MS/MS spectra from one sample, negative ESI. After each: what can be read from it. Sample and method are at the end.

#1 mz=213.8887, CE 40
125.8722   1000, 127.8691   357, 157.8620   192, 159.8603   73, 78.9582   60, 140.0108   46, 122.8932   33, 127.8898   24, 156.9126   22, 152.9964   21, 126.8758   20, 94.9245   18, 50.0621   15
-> Reads as inorganic or metal-containing ion. Confidence 0.80. RT 123 s.

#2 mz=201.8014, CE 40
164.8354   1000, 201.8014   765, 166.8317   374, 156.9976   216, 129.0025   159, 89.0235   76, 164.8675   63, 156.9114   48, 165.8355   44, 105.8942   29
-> Reads as inorganic or metal-containing ion. This scan alone may not settle the call. Confidence 0.78. RT 123 s.

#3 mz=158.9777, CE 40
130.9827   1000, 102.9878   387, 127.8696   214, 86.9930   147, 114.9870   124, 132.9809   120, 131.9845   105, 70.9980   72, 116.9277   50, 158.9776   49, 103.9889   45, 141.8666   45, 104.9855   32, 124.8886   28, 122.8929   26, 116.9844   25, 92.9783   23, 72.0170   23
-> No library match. No formula scored well. Neutral losses: CO to 130.9827, CO2 to 114.9870. RT 123 s.

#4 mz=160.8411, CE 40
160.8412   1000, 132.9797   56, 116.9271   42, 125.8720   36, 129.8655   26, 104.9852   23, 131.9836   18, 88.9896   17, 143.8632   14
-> Reads as inorganic or metal-containing ion. Confidence 0.80. RT 123 s.

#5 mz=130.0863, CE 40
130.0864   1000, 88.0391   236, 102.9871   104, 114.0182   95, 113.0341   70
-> C6H12NO2-; most likely C6H13NO2 as [M-H]-. No structure assigned. RT 124 s.

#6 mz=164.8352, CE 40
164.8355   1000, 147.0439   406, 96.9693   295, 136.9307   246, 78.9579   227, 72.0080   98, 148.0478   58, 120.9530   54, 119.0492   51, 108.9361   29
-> Reads as inorganic or metal-containing ion. This scan alone may not settle the call. Confidence 0.78. The spectrum may be mixed. RT 124 s.

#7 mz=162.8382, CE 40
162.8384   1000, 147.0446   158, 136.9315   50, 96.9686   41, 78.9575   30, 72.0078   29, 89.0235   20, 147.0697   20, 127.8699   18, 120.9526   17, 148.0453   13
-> Reads as inorganic or metal-containing ion. This scan alone may not settle the call. Confidence 0.78. RT 124 s.

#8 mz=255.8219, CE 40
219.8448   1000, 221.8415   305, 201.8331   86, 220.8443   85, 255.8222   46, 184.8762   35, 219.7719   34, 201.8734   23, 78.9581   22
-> Reads as inorganic or metal-containing ion. Confidence 0.80. RT 124 s.

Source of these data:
Organism: Homo sapiens
Acquired on: Thermo Q Exactive HF-X Orbitrap
Study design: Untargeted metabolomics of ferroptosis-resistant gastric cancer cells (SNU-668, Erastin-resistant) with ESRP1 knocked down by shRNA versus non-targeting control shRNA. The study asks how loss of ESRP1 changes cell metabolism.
Sample: method: negative ion mode; genotype: non-targeting control shRNA; strain: SNU-668 Erastin-resistant; material: gastric cancer cells; treatment: Control
Study: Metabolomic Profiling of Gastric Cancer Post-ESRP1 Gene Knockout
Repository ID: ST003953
